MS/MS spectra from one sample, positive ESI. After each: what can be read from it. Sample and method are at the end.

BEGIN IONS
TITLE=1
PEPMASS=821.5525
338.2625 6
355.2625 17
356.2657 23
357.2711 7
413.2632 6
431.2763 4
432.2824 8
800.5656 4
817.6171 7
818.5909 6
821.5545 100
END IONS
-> Tentative composition C48H78NaO9+. This ion alone may not settle the call. It comes off at 508 s.

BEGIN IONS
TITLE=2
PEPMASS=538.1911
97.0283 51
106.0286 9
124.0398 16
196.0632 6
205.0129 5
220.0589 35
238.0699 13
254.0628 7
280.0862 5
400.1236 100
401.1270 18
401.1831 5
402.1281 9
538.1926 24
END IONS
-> [M+H]+ of C25H31NO12; a weak lead is O=C(OCC1(O)COC(OC2C(Oc3ccc(CCO)cc3)OC(CO)C(O)C2O)C1O)c1cccnc1 or something close to it. It comes off at 211 s.
Chance of each structure for C25H31NO12 [M+H]+: O=C(OCC1(O)COC(OC2C(Oc3ccc(CCO)cc3)OC(CO)C(O)C2O)C1O)c1cccnc1, p=53%; O=C(OCC1(O)COC(OC2C(Oc3ccc(CCO)cc3)OC(CO)C(O)C2O)C1O)c1ccccn1, p=8%; none of these, p=39%

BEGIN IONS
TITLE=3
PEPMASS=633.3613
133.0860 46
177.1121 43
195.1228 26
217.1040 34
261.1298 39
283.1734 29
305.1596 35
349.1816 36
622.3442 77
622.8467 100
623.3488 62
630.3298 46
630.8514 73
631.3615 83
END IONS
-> By mass alone: 133.0860 C6H13O3+. Often a marker: 133.0860 (polyethylene glycol unit); isomers are possible. It comes off at 240 s.

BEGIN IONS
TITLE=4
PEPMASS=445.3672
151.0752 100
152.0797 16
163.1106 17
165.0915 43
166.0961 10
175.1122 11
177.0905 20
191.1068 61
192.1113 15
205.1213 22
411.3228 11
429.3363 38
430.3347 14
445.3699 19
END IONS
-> Fragment formulas: 429.3363 C28H45O3+, 205.1213 C13H17O2+, 191.1068 C12H15O2+, 177.0905 C11H13O2+, 165.0915 C10H13O2+, 151.0752 C9H11O2+. C29H49O3+; most likely C29H48O3 as [M+H]+. No structure assigned. Class: Prenol lipids. It comes off at 594 s.

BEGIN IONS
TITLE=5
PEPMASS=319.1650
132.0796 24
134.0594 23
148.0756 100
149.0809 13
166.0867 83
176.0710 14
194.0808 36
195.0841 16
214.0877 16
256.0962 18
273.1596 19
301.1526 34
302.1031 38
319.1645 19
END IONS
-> Mass differences fit CH2O2 to 273.1596. Peaks explained: 194.0808 C10H12NO3+, 166.0867 C9H12NO2+, 148.0756 C9H10NO+. C17H23N2O4+; most likely C17H22N2O4 as [M+H]+. No structure assigned. It comes off at 246 s.

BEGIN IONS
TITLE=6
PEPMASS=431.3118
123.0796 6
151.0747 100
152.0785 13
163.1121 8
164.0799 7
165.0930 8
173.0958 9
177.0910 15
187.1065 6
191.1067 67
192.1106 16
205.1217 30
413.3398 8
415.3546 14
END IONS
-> Tentative composition C22H43N2O6+. This spectrum alone may not be enough to confirm it. It comes off at 626 s.
Chance of each structure for C22H42N2O6 [M+H]+: N-3-hydroxy-13-methyl-hexadecanoyl glycyl-serine, CC(C)CCCCCCCCCCCC(O)CC(=O)NCC(=O)NC(CO)C(=O)O, p=11%; none of these, p=89%

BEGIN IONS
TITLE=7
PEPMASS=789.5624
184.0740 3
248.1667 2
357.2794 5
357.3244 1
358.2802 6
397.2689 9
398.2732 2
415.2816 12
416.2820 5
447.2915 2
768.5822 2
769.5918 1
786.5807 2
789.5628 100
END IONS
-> Likely CC(CCC(=O)O)C1CCC2C3C(O)CC4CC(OC(=O)CCC(C)C5CCC6C7CCC8CC(O)CCC8(C)C7CC(O)C56C)CCC4(C)C3CCC12C or a close isomer (C48H78O7, [M+Na]+). Class: Steroids and steroid derivatives. This ion alone may not settle the call. It comes off at 652 s.

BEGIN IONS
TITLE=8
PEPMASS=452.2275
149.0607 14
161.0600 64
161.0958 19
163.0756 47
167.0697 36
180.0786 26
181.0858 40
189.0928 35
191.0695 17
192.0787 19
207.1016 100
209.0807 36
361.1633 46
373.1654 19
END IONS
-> Mass differences fit C3H9NO2 to 361.1633. Peaks explained: 207.1016 C12H15O3+, 161.0600 C10H9O2+. C23H34NO8+; most likely C23H30O8 as [M+NH4]+. No structure assigned. It comes off at 212 s.

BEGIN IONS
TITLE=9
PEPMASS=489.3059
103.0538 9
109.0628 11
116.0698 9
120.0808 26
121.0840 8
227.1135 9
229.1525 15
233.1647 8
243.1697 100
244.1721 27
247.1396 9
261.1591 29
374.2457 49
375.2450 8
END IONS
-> Fragment formulas: 261.1591 C15H21N2O2+, 243.1697 C12H23N2O3+, 227.1135 C9H15N4O3+, 120.0808 C8H10N+, 116.0698 C5H10NO2+, 103.0538 C8H7+. Tentative composition C26H41N4O5+. It comes off at 261 s.

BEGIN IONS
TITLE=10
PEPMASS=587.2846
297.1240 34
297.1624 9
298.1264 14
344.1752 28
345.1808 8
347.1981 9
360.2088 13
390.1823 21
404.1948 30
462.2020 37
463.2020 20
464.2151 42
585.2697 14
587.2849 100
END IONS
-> Tentative composition C33H39N4O6+. This scan alone may not settle the call. It comes off at 286 s.
Chance of each structure for C33H38N4O6 [M+H]+: C=CC1=C(C)C(Cc2[nH]c(C=c3[nH]c(=CC4=NC(=O)C(C)C4=CC)c(C)c3CCC(=O)O)c(CCC(=O)O)c2C)NC1=O, p=22%; none of these, p=78%

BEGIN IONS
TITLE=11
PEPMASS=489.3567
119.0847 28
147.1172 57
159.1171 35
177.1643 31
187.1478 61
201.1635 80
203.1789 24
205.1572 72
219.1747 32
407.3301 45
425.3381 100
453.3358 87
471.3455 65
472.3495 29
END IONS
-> Mass differences fit H2O to 471.3455, 2 H2O to 453.3358. Main product ions: 471.3455 C30H47O4+, 453.3358 C30H45O3+, 201.1635 C15H21+. C30H49O5+; most likely C30H48O5 as [M+H]+. No structure assigned. It comes off at 346 s.
Chance of each structure for C30H48O5 [M+H]+: euscaphic acid, CC1CCC2(C(=O)O)CCC3(C)C(=CCC4C5(C)CC(O)C(O)C(C)(C)C5CCC43C)C2C1(C)O, p=14%; Madasiatic acid, CC1CCC2(C(=O)O)CCC3(C)C(=CCC4C5(C)CC(O)C(O)C(C)(C)C5C(O)CC43C)C2C1C, p=4%; none of these, p=82%

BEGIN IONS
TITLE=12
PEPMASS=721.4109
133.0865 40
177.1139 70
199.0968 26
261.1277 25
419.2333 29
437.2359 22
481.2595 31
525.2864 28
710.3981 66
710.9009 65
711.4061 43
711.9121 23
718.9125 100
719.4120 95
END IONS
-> By mass alone: 133.0865 C6H13O3+. Often a marker: 133.0865 (polyethylene glycol unit); isomers are possible. It comes off at 245 s.

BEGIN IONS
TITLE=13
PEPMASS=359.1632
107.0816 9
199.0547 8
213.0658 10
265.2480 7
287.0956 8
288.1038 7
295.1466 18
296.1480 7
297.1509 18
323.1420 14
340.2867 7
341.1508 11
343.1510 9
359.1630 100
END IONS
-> Mass differences fit 2 H2O to 323.1420, CH2O2 + H2O to 295.1466. Tentative composition C16H27N2O5S+. This scan alone may not settle the call. It comes off at 405 s.

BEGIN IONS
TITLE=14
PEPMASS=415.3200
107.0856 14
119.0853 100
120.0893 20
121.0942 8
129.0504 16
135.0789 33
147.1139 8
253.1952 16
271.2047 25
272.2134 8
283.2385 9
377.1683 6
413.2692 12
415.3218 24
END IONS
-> By mass alone: 119.0853 C9H11+, 107.0856 C8H11+. It comes off at 345 s.

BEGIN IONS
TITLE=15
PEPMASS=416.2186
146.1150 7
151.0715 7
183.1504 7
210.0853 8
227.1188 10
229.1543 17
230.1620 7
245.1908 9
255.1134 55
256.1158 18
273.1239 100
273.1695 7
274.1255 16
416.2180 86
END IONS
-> Tentative composition C22H30N3O5+. It comes off at 221 s.

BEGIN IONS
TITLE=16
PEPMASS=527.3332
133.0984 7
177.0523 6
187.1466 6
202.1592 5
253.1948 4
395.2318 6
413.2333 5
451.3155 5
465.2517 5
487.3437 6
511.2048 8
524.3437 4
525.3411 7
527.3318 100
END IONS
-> Ion formula C30H48NaO6+; adduct and structure open. This ion alone may not settle the call. It comes off at 306 s.

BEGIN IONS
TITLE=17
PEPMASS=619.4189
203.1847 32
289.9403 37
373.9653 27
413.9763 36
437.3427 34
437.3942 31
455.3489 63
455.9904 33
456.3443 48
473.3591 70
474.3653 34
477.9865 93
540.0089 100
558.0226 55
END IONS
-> Mass differences fit C6H10O4 to 473.3591. Ion formula C36H59O8+; adduct and structure open. This scan alone may not settle the call. Much of the strong signal is not assigned to this ion. It comes off at 341 s.

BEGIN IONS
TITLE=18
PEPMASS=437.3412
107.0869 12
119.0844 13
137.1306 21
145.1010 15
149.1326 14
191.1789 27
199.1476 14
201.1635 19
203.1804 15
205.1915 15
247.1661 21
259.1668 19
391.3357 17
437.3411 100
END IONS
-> Mass differences fit CH2O2 to 391.3357. Fragments: 391.3357 C29H43+, 201.1635 C15H21+, 191.1789 C14H23+. Ion formula C30H45O2+; adduct and structure open. It comes off at 437 s.

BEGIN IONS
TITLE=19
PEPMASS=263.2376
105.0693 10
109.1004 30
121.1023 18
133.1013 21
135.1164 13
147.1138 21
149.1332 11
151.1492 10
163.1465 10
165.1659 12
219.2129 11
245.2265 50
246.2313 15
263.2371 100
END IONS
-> Mass differences fit H2O to 245.2265. Ion formula C18H31O+; adduct and structure open. This scan alone may not settle the call. It comes off at 569 s.

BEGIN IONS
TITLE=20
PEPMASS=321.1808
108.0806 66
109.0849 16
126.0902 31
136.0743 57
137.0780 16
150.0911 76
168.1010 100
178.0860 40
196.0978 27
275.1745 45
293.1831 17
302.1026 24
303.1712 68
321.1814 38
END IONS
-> Mass differences fit H2O to 303.1712, CH2O2 to 275.1745. C17H25N2O4+; most likely C17H24N2O4 as [M+H]+. No structure assigned. This scan alone may not settle the call. It comes off at 253 s.

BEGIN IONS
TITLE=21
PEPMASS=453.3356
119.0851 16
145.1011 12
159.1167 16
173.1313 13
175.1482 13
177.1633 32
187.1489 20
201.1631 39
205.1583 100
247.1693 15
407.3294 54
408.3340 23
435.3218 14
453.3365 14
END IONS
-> Mass differences fit CH2O2 to 407.3294. Fragment formulas: 407.3294 C29H43O+, 205.1583 C14H21O+. [M+H-H2O]+ of C30H46O4; a weak lead is C=C(C)C1CCC2(C(=O)O)CCC3(C)C(CCC4C5(C)CCC(=O)C(C)(C)C5C(O)CC43C)C12 or something close to it. Class: Prenol lipids. It comes off at 346 s.
Chance of each structure: C=C(C)C1CCC2(C(=O)O)CCC3(C)C(CCC4C5(C)CCC(=O)C(C)(C)C5C(O)CC43C)C12 as [M+H-H2O]+, p=32%; CC(C)C1C2CC3(CCC4(C)C(=CCC5C6(C)CCC(=O)C(C)(C)C6CCC54C)C13)C(=O)O2 as [M+H]+, p=4%; none of these, p=64%

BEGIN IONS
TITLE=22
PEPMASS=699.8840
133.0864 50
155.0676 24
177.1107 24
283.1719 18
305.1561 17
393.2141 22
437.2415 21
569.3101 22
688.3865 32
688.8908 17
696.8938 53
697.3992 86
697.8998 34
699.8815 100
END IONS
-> By mass alone: 133.0864 C6H13O3+. Often a marker: 133.0864 (polyethylene glycol unit); isomers are possible. It comes off at 245 s.

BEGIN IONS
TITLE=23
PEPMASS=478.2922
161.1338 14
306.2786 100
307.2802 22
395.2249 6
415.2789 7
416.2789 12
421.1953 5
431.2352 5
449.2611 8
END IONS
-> [M+H]+ of C23H44NO7P; a weak lead is GP-NAE 18:2, CCCCCC=CCC=CCCCCCCCC(=O)NCCOP(=O)(O)OCC(O)CO or something close to it. Class: Glycerophospholipids. It comes off at 360 s.
Chance of each structure for C23H44NO7P [M+H]+: GP-NAE 18:2, CCCCCC=CCC=CCCCCCCCC(=O)NCCOP(=O)(O)OCC(O)CO, p=63%; CCCCCC=CCC=CCCCCCCCC(=O)C(CN)OP(=O)(O)OCC(O)CO, p=6%; none of these, p=31%

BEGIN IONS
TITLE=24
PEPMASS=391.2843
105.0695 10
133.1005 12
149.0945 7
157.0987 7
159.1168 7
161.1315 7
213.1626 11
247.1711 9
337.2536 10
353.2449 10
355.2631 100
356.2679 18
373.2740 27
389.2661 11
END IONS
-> Mass differences fit H2O to 373.2740, 2 H2O to 355.2631, 3 H2O to 337.2536. Assigned ions: 373.2740 C24H37O3+, 355.2631 C24H35O2+, 213.1626 C16H21+, 133.1005 C10H13+. Likely cholic acid, CC(CCC(=O)O)C1CCC2C3C(O)CC4CC(O)CCC4(C)C3CC(O)C12C or a close isomer (C24H40O5, [M+H-H2O]+). Class: Steroids and steroid derivatives. It comes off at 313 s.
Chance of each structure: cholic acid, CC(CCC(=O)O)C1CCC2C3C(O)CC4CC(O)CCC4(C)C3CC(O)C12C as [M+H-H2O]+, p=35%; CC(CCC(=O)O)C1CCC2C3CCC4CC(O)CCC4(C)C34OC4CC12C as [M+H]+, p=4%; 3beta-Hydroxy-11-oxo-5beta-cholan-24-oic Acid, CC(CCC(=O)O)C1CCC2C3CCC4CC(O)CCC4(C)C3C(=O)CC12C as [M+H]+, p=4%; CC(CCC(=O)O)C1CCC2C3C(O)CC4CC(O)CCC4(C)C3C(O)CC12C as [M+H-H2O]+, p=4%; 3alpha,12alpha,15alpha-Trihydroxy-5beta-cholan-24-oic Acid, CC(CCC(=O)O)C1CC(O)C2C3CCC4CC(O)CCC4(C)C3CC(O)C12C as [M+H-H2O]+, p=4%; none of these, p=49%

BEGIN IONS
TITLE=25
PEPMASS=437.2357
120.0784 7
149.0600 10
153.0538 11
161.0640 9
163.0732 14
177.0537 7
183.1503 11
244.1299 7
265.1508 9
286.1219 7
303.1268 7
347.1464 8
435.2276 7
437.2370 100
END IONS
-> Ion formula C18H38NaO10+; adduct and structure open. This ion alone may not settle the call. It comes off at 203 s.

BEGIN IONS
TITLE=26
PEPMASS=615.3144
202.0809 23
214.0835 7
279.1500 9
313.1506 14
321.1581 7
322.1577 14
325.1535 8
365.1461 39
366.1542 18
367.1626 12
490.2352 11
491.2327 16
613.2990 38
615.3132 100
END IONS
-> Tentatively Urobilinogen, CCC1=C(C)C(Cc2[nH]c(Cc3[nH]c(CC4NC(=O)C(C)=C4CC)c(C)c3CCC(=O)O)c(CCC(=O)O)c2C)NC1=O (C33H44N4O6, [M+Na]+). Class: Tetrapyrroles and derivatives. It comes off at 259 s.
Chance of each structure for C33H44N4O6 [M+Na]+: Urobilinogen, CCC1=C(C)C(Cc2[nH]c(Cc3[nH]c(CC4NC(=O)C(C)=C4CC)c(C)c3CCC(=O)O)c(CCC(=O)O)c2C)NC1=O, p=58%; CCC1=C(C)C(Cc2[nH]c(Cc3[nH]c(CC4NC(=O)C(CC)=C4C)c(C)c3CCC(=O)O)c(CCC(=O)O)c2C)NC1=O, p=5%; none of these, p=37%

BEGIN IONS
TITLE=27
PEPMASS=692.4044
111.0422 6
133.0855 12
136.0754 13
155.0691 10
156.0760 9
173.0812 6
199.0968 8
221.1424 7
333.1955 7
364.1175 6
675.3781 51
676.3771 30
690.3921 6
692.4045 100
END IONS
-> Mass differences fit NH3 to 675.3781. Tentative composition C30H62NO16+. This scan alone may not settle the call. It comes off at 222 s.

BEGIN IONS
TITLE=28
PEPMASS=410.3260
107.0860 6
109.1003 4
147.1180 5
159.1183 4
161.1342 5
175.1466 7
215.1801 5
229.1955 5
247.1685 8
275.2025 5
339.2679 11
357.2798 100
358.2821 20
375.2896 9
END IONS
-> Likely ChenoDeoxyCholic acid, CC(CCC(=O)O)C1CCC2C3C(O)CC4CC(O)CCC4(C)C3CCC12C or a close isomer (C24H40O4, [M+NH4]+). Class: Steroids and steroid derivatives. This scan alone may not settle the call. It comes off at 360 s.
Chance of each structure for C24H40O4 [M+NH4]+: Deoxycholic acid, CC(CCC(=O)O)C1CCC2C3CCC4CC(O)CCC4(C)C3CC(O)C12C, p=30%; ChenoDeoxyCholic acid, CC(CCC(=O)O)C1CCC2C3C(O)CC4CC(O)CCC4(C)C3CCC12C, p=8%; Hyodeoxycholic acid, CC(CCC(=O)O)C1CCC2C3CC(O)C4CC(O)CCC4(C)C3CCC12C, p=8%; CC(CCC(=O)O)C1CCC2C3CCC4CC(O)CCC4(C)C3C(O)CC12C, p=4%; none of these, p=50%

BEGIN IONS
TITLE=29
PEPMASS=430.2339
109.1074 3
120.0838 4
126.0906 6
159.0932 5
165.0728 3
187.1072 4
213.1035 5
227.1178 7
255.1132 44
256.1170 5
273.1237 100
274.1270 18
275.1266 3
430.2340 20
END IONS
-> Assigned ions: 273.1237 C15H17N2O3+, 255.1132 C15H15N2O2+. C23H32N3O5+; most likely C23H31N3O5 as [M+H]+. No structure assigned. It comes off at 229 s.

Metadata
Source: Homo sapiens
MS platform: maXis
Study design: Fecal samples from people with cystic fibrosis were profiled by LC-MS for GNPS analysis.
Clinical group: cystic fibrosis
Material: feces
Project: CF Fecal study
Keywords: cystic fibrosis, fecal
MassIVE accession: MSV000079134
